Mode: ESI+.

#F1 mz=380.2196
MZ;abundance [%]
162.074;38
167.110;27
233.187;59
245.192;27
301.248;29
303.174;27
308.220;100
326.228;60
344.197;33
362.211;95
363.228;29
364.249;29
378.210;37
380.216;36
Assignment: Mass differences fit H2O to 362.211, 2 H2O to 344.197. tR 238 s.

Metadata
Organism or sample type: Homo sapiens
Acquired on: maXis
Preparation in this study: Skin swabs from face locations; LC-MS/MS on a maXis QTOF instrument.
Material: facial skin swab
Time: day 14, 4 hours after use
Treatment: Colgate facial cleanser
Data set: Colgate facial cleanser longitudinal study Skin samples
Tags: Facial cleanser, skin, temporal
